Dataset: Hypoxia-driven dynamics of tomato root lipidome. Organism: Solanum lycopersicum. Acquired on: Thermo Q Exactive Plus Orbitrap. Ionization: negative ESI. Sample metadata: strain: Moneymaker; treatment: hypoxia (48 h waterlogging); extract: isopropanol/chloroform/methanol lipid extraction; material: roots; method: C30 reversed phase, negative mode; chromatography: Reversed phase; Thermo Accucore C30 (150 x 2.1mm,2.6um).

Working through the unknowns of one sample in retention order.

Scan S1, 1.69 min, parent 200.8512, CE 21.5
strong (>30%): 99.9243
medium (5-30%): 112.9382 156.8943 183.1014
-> Reads as inorganic or metal-containing ion. A better scan would help confirm this. (p = 0.78) The spectrum may be mixed.

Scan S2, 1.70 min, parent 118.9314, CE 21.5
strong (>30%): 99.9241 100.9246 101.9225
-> Reads as inorganic or metal-containing ion. (p = 0.80) The spectrum may be mixed.

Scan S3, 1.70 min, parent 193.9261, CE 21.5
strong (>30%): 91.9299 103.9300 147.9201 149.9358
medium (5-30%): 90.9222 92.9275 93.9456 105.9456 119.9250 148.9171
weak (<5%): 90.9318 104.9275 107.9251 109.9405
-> Reads as inorganic or metal-containing ion. (p = 0.80)

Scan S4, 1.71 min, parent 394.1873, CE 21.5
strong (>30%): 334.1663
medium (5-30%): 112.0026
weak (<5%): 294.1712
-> Ion formula probably C20H28NO7-. (p = 0.78).
Assigned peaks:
  334.1663 C18H24NO5- (C2H4O2 lost)

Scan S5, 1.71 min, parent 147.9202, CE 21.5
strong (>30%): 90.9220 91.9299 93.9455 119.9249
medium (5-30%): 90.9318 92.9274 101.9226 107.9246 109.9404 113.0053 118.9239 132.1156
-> Reads as inorganic or metal-containing ion. (p = 0.80)

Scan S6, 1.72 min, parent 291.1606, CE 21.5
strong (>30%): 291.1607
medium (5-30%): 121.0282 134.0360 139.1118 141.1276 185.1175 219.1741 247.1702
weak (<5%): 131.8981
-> Likely formula C17H24O4 ([M-H]-, ion C17H23O4-). A better scan would help confirm this. (p = 0.74).
Candidates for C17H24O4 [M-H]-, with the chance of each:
  2-nonoxycarbonylbenzoic acid, CCCCCCCCCOC(=O)c1ccccc1C(=O)O 0.24
  monoisononyl phthalate, CC(C)CCCCCCOC(=O)c1ccccc1C(=O)O 0.14
  2-(4,6-dimethylheptoxycarbonyl)benzoic acid, CC(C)CC(C)CCCOC(=O)c1ccccc1C(=O)O 0.03
  other 0.59
Assigned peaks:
  291.1607 C17H23O4- (precursor)
  247.1702 C16H23O2- (CO2 lost)
  185.1175 C10H17O3- (C7H6O lost)
  141.1276 C9H17O- (C8H6O3 lost)

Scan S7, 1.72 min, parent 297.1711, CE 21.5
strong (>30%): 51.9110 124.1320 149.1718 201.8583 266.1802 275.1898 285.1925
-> The ion is C16H25O5-. A better scan would help confirm this.

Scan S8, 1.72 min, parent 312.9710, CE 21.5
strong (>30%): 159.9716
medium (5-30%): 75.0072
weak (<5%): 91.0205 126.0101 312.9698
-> [M-H]- of C13H9Cl3N2O; best candidate, uncertain: Triclocarban, O=C(Nc1ccc(Cl)cc1)Nc1ccc(Cl)c(Cl)c1. This ion alone may not settle the call. (p = 0.66) The spectrum may be mixed.
Assigned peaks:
  312.9698 C13H8Cl3N2O- (precursor)
  159.9716 C6H4Cl2N- (C7H4ClNO lost)

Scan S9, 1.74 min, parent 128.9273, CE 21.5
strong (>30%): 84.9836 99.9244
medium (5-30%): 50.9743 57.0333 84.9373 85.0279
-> Reads as inorganic or metal-containing ion. (p = 0.80) The spectrum may be mixed.

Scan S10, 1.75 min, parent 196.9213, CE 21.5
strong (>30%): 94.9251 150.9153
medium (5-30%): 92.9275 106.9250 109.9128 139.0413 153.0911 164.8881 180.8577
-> Reads as inorganic or metal-containing ion. (p = 0.80)

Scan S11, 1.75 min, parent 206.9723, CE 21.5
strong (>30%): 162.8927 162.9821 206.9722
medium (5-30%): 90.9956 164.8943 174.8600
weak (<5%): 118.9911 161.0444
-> Reads as inorganic or metal-containing ion. (p = 0.80)

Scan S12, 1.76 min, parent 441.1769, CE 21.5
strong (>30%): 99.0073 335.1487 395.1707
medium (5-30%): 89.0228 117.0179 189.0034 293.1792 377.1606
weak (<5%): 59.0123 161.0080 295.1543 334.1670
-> Ion formula probably C21H29O10-.

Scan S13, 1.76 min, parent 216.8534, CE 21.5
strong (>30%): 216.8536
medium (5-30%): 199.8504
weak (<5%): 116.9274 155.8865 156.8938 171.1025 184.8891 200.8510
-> Reads as inorganic or metal-containing ion. (p = 0.80)

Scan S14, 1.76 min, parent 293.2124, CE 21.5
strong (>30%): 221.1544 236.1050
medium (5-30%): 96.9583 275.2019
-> The ion is C18H29O3-. A better scan would help confirm this. The spectrum may be mixed.

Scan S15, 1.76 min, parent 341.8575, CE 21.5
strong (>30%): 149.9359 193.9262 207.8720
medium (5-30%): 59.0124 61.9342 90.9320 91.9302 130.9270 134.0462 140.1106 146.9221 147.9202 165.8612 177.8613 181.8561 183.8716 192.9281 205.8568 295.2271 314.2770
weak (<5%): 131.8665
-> Reads as inorganic or metal-containing ion. (p = 0.80)

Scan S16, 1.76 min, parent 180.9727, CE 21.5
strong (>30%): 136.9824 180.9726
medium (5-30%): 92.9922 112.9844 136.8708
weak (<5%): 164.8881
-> Reads as inorganic or metal-containing ion. (p = 0.80)
